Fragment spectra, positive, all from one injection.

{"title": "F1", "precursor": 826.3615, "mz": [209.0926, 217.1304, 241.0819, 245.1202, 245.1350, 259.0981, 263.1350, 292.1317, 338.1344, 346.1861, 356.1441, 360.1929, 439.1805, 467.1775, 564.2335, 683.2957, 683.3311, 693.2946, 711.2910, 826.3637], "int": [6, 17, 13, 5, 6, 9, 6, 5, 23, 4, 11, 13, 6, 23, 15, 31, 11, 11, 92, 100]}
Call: Ion formula probably C38H49N11NaO9+. Observed at 13.1 min.
Peak formulas, by exact mass: m/z 209.0926 C10H13N2O3+; m/z 826.3637 precursor

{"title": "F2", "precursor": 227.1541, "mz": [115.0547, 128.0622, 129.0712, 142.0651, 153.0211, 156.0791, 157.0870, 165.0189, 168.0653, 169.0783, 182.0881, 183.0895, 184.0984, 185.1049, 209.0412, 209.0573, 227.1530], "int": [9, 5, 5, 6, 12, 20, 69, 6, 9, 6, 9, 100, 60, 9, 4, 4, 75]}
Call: Small ions: 157.0870 C8H13O3+, 142.0651 C10H8N+, 115.0547 C9H7+. Observed at 13.2 min.

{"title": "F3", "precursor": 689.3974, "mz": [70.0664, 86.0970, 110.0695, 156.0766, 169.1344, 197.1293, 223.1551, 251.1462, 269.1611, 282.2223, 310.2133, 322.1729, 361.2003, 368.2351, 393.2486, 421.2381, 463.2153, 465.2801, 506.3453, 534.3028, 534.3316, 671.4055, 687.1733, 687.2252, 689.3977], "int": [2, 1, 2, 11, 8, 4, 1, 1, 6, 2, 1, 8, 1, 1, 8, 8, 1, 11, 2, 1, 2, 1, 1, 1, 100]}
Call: Small ions: 156.0766 C6H10N3O2+, 86.0970 C5H12N+, 70.0664 C4H8N+. Observed at 13.2 min.

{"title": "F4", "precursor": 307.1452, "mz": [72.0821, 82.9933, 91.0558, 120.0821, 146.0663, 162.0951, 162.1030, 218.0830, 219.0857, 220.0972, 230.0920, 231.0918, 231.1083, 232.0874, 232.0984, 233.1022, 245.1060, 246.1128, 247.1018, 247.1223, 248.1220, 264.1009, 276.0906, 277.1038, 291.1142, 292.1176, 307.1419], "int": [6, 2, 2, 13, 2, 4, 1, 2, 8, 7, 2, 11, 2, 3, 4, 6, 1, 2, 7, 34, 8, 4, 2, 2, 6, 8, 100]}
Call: Small ions: 120.0821 C8H10N+, 72.0821 C4H10N+. Ranked ion formulas (unconfirmed): C19H19N2O2+ 0.19. Observed at 13.2 min.

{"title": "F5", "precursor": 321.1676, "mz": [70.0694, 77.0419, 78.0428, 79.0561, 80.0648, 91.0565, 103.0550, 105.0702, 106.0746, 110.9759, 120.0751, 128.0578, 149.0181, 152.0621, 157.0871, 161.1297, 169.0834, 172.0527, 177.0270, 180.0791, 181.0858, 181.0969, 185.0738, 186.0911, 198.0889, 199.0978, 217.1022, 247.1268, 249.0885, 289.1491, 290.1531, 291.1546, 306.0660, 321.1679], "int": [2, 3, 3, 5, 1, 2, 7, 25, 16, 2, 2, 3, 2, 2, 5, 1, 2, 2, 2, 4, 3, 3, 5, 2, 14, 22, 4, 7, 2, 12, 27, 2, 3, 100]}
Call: Ion formula probably C21H22NO2+. The selected precursor is its M+1 isotope peak. Observed at 13.2 min.

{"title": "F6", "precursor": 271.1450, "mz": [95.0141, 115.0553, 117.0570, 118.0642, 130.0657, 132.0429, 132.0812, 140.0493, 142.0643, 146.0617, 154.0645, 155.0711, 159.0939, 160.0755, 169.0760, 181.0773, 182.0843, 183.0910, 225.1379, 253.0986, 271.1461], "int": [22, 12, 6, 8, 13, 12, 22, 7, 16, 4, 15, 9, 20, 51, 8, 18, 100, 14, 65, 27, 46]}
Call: Ion C16H19N2O2+, likely [M+H]+ of C16H18N2O2; structure open. Observed at 13.3 min.
Peak formulas, by exact mass: m/z 95.0141 C5H3O2+ loss of C11H16N2; m/z 115.0553 C9H7+ loss of C7H12N2O2; m/z 130.0657 C9H8N+ loss of C7H11NO2; m/z 132.0812 C9H10N+ loss of C7H9NO2; m/z 140.0493 C10H6N+ loss of C6H13NO2; m/z 154.0645 C11H8N+ loss of C5H11NO2; m/z 160.0755 C10H10NO+ loss of C6H9NO; m/z 169.0760 C11H9N2+ loss of C5H10O2; m/z 181.0773 C12H9N2+ loss of C4H10O2; m/z 182.0843 C12H10N2+•; m/z 183.0910 C12H11N2+ loss of C4H8O2; m/z 225.1379 C15H17N2+ loss of CH2O2; m/z 271.1461 precursor

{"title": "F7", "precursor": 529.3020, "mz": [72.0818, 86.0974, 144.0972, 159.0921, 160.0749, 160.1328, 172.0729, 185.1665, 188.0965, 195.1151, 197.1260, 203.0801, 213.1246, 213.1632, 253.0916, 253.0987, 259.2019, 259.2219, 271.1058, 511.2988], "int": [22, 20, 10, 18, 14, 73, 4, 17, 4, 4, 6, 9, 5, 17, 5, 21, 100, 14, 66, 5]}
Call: Small ions: 159.0921 C10H11N2+, 86.0974 C5H12N+, 72.0818 C4H10N+. Observed at 13.3 min.

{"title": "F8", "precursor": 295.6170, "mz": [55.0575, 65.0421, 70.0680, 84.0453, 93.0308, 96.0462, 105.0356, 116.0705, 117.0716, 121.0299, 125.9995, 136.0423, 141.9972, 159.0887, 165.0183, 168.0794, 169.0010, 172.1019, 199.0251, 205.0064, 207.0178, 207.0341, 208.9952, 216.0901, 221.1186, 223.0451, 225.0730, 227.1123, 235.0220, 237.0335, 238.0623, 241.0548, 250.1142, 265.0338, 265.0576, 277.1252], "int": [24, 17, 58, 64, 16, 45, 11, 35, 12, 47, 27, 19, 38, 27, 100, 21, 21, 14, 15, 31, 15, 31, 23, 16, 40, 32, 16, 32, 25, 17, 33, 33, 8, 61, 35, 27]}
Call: Small ions: 84.0453 C4H6NO+. Observed at 13.3 min.

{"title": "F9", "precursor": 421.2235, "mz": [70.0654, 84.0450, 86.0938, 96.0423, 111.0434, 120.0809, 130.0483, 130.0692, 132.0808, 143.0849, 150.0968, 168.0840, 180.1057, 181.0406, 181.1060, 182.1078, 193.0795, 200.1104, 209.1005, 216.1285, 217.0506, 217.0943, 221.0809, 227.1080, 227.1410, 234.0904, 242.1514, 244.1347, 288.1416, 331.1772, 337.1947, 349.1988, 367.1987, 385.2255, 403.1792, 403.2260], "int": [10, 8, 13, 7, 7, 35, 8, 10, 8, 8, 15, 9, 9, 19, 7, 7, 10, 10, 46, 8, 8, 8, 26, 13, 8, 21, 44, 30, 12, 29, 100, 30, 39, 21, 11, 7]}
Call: Small ions: 132.0808 C9H10N+, 120.0809 C8H10N+, 84.0450 C4H6NO+, 70.0654 C4H8N+. Observed at 13.3 min.

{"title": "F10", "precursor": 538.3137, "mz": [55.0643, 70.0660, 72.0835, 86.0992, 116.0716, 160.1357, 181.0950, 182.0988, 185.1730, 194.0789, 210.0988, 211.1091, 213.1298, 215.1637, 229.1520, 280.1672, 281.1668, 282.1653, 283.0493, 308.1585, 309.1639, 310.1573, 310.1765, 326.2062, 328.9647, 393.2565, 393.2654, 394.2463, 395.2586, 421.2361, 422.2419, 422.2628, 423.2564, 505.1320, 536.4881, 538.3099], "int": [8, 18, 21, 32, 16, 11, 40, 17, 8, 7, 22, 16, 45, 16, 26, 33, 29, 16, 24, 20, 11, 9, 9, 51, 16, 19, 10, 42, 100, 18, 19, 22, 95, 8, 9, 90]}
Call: Ion formula probably C26H42N5O7+. The selected precursor is its M+2 isotope peak. Observed at 13.3 min.

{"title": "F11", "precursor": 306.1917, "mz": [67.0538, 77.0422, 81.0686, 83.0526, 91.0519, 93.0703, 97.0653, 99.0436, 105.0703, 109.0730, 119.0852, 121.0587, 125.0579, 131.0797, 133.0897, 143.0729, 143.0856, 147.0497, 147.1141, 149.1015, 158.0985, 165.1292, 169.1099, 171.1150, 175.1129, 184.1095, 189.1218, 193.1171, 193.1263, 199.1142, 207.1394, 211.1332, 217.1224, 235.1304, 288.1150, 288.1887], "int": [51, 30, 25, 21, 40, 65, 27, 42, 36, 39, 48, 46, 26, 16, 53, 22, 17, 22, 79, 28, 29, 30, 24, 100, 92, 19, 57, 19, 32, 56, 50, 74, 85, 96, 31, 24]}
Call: Ion formula probably C14H28NO6+. The call may need more than this one scan. Observed at 13.3 min.

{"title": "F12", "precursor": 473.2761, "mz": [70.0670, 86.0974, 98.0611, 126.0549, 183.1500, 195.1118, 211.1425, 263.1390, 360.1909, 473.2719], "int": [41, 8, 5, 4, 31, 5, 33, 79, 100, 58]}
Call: Small ions: 98.0611 C5H8NO+, 86.0974 C5H12N+. Observed at 13.3 min.

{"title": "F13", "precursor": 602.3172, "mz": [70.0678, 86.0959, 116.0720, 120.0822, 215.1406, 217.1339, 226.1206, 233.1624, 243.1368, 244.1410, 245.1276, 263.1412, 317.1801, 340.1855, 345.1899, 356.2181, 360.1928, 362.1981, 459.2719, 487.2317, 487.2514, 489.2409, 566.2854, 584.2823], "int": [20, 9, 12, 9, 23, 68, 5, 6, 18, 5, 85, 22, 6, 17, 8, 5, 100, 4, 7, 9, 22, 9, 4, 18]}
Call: Small ions: 120.0822 C8H10N+, 116.0720 C5H10NO2+, 86.0959 C5H12N+. Observed at 13.3 min.

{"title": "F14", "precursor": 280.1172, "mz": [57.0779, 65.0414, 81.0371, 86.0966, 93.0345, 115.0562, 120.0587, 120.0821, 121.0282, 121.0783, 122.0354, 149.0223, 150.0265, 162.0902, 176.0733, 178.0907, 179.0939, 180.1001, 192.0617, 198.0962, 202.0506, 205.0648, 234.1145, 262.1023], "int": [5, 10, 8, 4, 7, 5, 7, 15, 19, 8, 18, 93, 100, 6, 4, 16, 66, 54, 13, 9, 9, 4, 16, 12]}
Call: Ion C14H18NO5+, likely [M+H]+ of C14H17NO5; structure open. Observed at 13.4 min.

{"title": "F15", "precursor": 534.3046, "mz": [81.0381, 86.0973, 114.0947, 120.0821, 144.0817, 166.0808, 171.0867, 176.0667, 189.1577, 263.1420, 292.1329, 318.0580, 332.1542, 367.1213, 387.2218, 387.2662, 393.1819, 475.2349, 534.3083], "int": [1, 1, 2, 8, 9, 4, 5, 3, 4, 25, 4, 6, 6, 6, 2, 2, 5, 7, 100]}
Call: Mass differences fit C3H9N to 475.2349. Small ions: 144.0817 C10H10N+, 120.0821 C8H10N+, 86.0973 C5H12N+. Observed at 13.4 min.

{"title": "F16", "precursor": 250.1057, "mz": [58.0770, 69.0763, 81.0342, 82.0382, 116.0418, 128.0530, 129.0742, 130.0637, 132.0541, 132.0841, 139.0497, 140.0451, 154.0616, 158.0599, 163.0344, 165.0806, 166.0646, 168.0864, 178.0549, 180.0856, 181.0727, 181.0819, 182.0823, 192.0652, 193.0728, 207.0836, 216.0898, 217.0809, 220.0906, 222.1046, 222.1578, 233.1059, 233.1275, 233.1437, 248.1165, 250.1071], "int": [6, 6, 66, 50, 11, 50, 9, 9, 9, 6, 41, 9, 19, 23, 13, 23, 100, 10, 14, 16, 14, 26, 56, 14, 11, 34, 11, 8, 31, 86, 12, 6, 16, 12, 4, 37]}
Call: Small ions: 81.0342 C5H5O+. Observed at 13.4 min.

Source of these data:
Source given for the study: vinegar
MS platform: Agilent 5977B,  TripleTOF5600
Material: commercial vinegar
Study: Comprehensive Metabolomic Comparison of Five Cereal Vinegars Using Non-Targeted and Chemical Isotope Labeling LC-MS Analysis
